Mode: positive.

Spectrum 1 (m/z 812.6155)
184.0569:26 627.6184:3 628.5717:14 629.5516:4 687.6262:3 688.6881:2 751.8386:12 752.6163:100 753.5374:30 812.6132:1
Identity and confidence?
Best ion formula, uncertain: C46H87NO8P+. A better scan would help confirm this. Observed at 1316 s.

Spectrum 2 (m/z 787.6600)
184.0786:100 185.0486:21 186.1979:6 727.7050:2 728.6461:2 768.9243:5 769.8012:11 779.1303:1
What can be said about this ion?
Best ion formula, uncertain: C45H90N2O6P+. What was isolated is the M+2 isotope of that ion. Observed at 1318 s.

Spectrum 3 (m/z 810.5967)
146.9820:100[C2H5NaO4P+] 184.0736:68 467.2541:5[C23H41NaO6P+] 605.5514:46[C39H73O4+] 606.5549:12 627.5321:70 628.5367:19 751.5244:23[C41H77NaO8P+] 752.5300:7 810.6000:10[precursor]
Identity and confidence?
Best ion formula, uncertain: C44H86NNaO8P+. A better scan would help confirm this. (p = 0.88). Observed at 1318 s.

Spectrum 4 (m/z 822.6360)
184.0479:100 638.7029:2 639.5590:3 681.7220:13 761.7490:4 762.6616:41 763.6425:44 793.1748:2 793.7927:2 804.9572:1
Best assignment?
Best ion formula, uncertain: C48H89NO7P+. A better scan would help confirm this. Observed at 1339 s.

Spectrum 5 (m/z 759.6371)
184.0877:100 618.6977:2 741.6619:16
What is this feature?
Probably SM 38:1;O2, C43H87N2O6P, as [M+H]+. (p = 0.78). Observed at 1339 s.

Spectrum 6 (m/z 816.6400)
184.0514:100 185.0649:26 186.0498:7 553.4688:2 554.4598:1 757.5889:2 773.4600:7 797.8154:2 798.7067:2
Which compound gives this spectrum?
Tentatively the lipid PC 38:2 (C46H88NO8P, [M+H]+). What was isolated is the M+2 isotope of that ion. (p = 0.52). Observed at 1341 s.

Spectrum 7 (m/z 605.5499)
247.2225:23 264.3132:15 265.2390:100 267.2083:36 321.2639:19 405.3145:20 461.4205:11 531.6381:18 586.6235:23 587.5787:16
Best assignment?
The ion is C39H73O4+. A better scan would help confirm this. Observed at 1341 s.

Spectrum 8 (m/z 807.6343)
146.9821:12[C2H5NaO4P+] 184.0737:2 584.5779:3 602.5892:2 624.5696:100 748.5629:31[C42H80NNaO6P+] 807.6388:3[precursor]
What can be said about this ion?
Tentatively the lipid SM 40:2;O2 (C45H89N2O6P, [M+Na]+). (p = 0.51). Observed at 1343 s.

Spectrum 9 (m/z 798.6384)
184.0887:100 605.6907:3 615.6023:2 656.6733:2 657.6417:5 737.5688:2 738.6129:12[C44H85NO5P+] 739.5768:14 776.4686:4 798.6340:26[precursor]
What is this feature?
Probably PC O-38:3, C46H88NO7P, as [M+H]+. A better scan would help confirm this. (p = 0.72). Observed at 1344 s.

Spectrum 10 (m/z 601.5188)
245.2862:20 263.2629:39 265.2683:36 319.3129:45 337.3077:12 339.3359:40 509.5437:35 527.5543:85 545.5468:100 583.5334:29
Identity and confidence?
Best ion formula, uncertain: C39H69O4+. A better scan would help confirm this. Much of the strong signal is not assigned to this ion. Observed at 1350 s.

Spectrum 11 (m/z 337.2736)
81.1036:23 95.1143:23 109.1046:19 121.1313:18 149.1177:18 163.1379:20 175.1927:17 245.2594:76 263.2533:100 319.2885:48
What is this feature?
Best ion formula, uncertain: C21H37O3+. Much of the strong signal is not assigned to this ion. Observed at 1351 s.

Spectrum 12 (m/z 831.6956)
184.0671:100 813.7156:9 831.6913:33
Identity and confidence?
Best ion formula, uncertain: C47H96N2O7P+. A better scan would help confirm this. Much of the strong signal is not assigned to this ion. Observed at 1352 s.

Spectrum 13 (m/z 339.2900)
95.0853:19[C7H11+] 97.1010:14[C7H13+] 107.0855:6[C8H11+] 109.1012:12[C8H13+] 111.1168:6[C8H15+] 121.1012:15[C9H13+] 135.1170:16[C10H15+] 149.1325:8[C11H17+] 265.2528:6[C18H33O+] 339.2895:100[precursor]
What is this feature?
Likely formula C21H40O4 ([M+H-H2O]+, ion C21H39O3+). (p = 0.84). Observed at 1352 s.

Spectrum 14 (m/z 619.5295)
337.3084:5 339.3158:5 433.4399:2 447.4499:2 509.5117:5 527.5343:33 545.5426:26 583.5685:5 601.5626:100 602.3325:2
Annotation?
Likely inorganic or metal-containing ion. (p = 0.80). Observed at 1353 s.

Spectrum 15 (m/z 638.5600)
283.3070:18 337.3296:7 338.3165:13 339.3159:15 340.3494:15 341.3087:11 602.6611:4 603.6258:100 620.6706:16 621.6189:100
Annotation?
Likely inorganic or metal-containing ion. (p = 0.80). Observed at 1353 s.

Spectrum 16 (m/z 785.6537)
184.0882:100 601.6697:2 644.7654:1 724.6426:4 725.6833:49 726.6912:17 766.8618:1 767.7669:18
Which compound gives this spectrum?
Probably SM 40:2;O2, C45H89N2O6P, as [M+H]+. (p = 0.80). Observed at 1356 s.

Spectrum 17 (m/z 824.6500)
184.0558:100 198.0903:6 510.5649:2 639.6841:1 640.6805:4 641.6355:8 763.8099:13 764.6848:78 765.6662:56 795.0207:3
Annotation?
Best ion formula, uncertain: C48H91NO7P+. A better scan would help confirm this. Much of the strong signal is not assigned to this ion. Observed at 1357 s.

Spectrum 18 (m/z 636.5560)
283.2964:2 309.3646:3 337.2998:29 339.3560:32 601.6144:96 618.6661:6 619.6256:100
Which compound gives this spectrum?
Best ion formula, uncertain: C39H74NO5+. A better scan would help confirm this. Much of the strong signal is not assigned to this ion. Observed at 1358 s.

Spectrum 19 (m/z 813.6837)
184.0516:100 185.0665:2 630.6745:2 752.6353:2 753.6047:22[C44H84NO6P+•] 754.6011:11 783.3580:5 784.3967:2 794.6956:2 795.7110:10
What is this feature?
Tentatively the lipid SM 42:2;O2 (C47H93N2O6P, [M+H]+). (p = 0.66). Observed at 1359 s.

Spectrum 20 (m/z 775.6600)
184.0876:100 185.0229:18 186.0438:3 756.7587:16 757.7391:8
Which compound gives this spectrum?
Tentatively the lipid PE-Cer 42:1;O2 (C44H89N2O6P, [M+H]+). What was isolated is the M+2 isotope of that ion. (p = 0.57). Observed at 1360 s.

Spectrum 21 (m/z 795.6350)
146.9822:18[C2H5NaO4P+] 184.0739:1 572.5780:3 573.5820:1 590.5894:2 612.5704:100 613.5745:32 736.5637:34[C41H80NNaO6P+] 737.5673:12 795.6373:2[precursor]
Identity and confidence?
Likely formula C44H89N2O6P ([M+Na]+, ion C44H89N2NaO6P+). Likely class: Sphingolipids. (p = 0.78). Observed at 1360 s.

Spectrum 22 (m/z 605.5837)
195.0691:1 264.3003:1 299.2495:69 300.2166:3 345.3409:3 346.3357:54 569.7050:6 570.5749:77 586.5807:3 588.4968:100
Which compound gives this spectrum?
Likely inorganic or metal-containing ion. A better scan would help confirm this. (p = 0.78). Observed at 1362 s.

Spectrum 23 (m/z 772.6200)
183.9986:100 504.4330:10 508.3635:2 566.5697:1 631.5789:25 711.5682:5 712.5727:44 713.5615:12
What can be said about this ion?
Best ion formula, uncertain: C44H87NO7P+. A better scan would help confirm this. Observed at 1363 s.

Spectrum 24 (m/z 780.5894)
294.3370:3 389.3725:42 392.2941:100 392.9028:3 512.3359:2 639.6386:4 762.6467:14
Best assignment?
Best ion formula, uncertain: C45H83NO7P+. Likely class: Glycerophospholipids. (p = 0.85). Observed at 1365 s.

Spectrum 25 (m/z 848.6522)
184.0317:80 526.4193:10 562.4603:3 664.6649:5 665.7250:5 787.7697:2 788.6900:100 789.6431:76[C48H88NO5P+•] 790.2751:2 848.6483:13[precursor]
Annotation?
Best ion formula, uncertain: C50H91NO7P+. A better scan would help confirm this. (p = 0.79). Observed at 1365 s.

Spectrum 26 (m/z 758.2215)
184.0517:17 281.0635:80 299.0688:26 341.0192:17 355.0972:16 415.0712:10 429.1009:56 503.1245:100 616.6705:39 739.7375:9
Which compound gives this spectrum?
Likely siloxane background ion. A better scan would help confirm this. (p = 0.93). Observed at 1367 s.

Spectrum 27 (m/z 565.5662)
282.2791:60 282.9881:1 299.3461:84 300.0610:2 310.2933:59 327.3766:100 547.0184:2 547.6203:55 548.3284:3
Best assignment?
The ion is C36H73N2O2+. A better scan would help confirm this. Much of the strong signal is not assigned to this ion. Observed at 1369 s.

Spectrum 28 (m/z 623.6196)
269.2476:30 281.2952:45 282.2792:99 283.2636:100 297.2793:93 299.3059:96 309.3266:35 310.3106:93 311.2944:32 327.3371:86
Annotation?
Likely inorganic or metal-containing ion. A better scan would help confirm this. (p = 0.78). Observed at 1369 s.

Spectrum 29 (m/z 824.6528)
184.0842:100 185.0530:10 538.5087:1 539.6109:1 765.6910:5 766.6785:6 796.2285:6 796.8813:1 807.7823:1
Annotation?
Best ion formula, uncertain: C48H91NO7P+. Observed at 1377 s.

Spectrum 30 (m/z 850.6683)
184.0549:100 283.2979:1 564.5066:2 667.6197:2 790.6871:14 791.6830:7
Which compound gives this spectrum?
Best ion formula, uncertain: C50H93NO7P+. A better scan would help confirm this. Much of the strong signal is not assigned to this ion. Observed at 1380 s.

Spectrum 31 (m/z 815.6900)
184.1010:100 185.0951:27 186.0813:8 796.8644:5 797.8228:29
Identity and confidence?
Tentatively the lipid SM 42:2;O2 (C47H93N2O6P, [M+H]+). What was isolated is the M+2 isotope of that ion. (p = 0.52). Observed at 1387 s.

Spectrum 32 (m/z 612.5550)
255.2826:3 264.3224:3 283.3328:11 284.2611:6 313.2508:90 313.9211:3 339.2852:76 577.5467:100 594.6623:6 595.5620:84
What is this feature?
Best ion formula, uncertain: C37H74NO5+. A better scan would help confirm this. Observed at 1398 s.

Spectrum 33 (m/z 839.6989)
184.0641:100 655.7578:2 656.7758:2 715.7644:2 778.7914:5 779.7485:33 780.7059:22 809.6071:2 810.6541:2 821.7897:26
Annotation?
Probably SM 44:3;O2, C49H95N2O6P, as [M+H]+. A better scan would help confirm this. (p = 0.74). Observed at 1398 s.

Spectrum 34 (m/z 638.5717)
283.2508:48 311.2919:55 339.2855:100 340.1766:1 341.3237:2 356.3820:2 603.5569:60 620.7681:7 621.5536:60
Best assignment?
Best ion formula, uncertain: C39H76NO5+. Observed at 1402 s.

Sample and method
Mass spectrometer: LTQ Velos ETD
Run type: pooled QC
Method: LC-MS/MS lipidomics, positive mode
Project: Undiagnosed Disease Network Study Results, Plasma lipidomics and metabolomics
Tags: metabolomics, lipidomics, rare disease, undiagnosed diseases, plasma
